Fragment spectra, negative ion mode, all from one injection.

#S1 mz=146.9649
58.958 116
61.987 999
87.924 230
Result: Likely inorganic or metal-containing ion. A better scan would help confirm this. The spectrum may be mixed. Elutes at 5.7 min. Energy setting: 60.

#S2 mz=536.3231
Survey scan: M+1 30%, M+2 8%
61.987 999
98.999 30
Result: Best ion formula, uncertain: C29H46NO8-. A better scan would help confirm this. Elutes at 5.8 min. Energy setting: 60.

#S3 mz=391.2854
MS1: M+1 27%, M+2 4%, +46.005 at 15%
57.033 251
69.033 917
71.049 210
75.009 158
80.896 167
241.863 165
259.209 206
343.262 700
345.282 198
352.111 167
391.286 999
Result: Best ion formula, uncertain: C24H39O4-. This ion alone may not settle the call. Some main peaks are unassigned, so the spectrum may be mixed. Elutes at 5.7 min. Energy setting: 60.

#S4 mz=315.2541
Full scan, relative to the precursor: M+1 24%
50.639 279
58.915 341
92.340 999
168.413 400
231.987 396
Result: Ion formula C18H35O4-; adduct and structure open. A better scan would help confirm this. Some main peaks are unassigned, so the spectrum may be mixed. Elutes at 5.6 min. Energy setting: 60.

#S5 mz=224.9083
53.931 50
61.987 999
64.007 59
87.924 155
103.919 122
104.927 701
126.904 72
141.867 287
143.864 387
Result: Likely inorganic or metal-containing ion. Elutes at 5.8 min. Energy setting: 60.

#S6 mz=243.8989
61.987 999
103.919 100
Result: Likely inorganic or metal-containing ion. Elutes at 5.7 min. Energy setting: 60.

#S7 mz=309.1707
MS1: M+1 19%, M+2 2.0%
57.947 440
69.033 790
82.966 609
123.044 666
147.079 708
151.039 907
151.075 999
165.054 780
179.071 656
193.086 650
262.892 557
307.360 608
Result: Best ion formula, uncertain: C17H25O5-. Some main peaks are unassigned, so the spectrum may be mixed. Elutes at 5.7 min. Energy setting: 60.

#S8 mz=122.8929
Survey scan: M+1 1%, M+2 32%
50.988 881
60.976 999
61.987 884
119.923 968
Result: Likely inorganic or metal-containing ion. Elutes at 5.7 min. Energy setting: 60.

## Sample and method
Sample origin: Rattus norvegicus
Acquired on: Thermo Q Exactive Orbitrap
Time: 2 weeks
Material: feces
Health: CCl4-induced liver fibrosis
Treatment: normal saline (CCl4 model control)
Run details: sample source: normal saline; chromatography: Reversed phase; ACQUITY UPLC HSS T3 (100 x 2.1mm, 1.8um)
Data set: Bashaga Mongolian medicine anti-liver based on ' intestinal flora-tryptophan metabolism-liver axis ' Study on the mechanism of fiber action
